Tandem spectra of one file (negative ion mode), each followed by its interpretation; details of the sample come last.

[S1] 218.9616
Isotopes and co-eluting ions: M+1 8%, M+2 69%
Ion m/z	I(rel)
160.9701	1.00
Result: Tentative composition C8H5Cl2O3-. Much of the strong signal is not assigned to this ion. Eluted at 52.5 min. CE 35.

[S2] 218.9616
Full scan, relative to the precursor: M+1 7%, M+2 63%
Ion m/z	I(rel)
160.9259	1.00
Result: Tentative composition C8H5Cl2O3-. A better scan would help confirm this. Much of the strong signal is not assigned to this ion. Eluted at 52.6 min. CE 35.

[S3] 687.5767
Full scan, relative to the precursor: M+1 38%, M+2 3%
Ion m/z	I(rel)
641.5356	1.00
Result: Reads as inorganic or metal-containing ion. Eluted at 52.6 min. CE 35.

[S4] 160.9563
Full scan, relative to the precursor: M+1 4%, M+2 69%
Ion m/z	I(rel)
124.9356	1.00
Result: Tentative composition C6H3Cl2O-. May be an in-source fragment. Eluted at 52.6 min. CE 35.

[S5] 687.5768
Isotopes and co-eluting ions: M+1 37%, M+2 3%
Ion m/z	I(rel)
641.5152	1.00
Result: Reads as inorganic or metal-containing ion. A better scan would help confirm this. Eluted at 52.6 min. CE 35.

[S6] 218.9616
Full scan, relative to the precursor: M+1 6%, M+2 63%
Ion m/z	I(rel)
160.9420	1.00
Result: The ion is C8H5Cl2O3-. A better scan would help confirm this. Much of the strong signal is not assigned to this ion. Eluted at 52.6 min. CE 35.

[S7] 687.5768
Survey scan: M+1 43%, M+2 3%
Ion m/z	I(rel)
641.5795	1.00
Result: Reads as inorganic or metal-containing ion. A better scan would help confirm this. Eluted at 52.6 min. CE 35.

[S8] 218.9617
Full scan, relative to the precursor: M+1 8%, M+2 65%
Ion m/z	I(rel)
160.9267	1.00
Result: The ion is C8H5Cl2O3-. A better scan would help confirm this. Much of the strong signal is not assigned to this ion. Eluted at 52.6 min. CE 35.

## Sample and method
Listed for the study as a whole: Jatropha curcas, blank sample
Mass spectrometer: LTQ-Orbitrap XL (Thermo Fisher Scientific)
Sample metadata: isolate: KDRI2022_SE15_JC0003; dev stage: stage 3; organism: Jatropha curcas; tissue: fruit
Data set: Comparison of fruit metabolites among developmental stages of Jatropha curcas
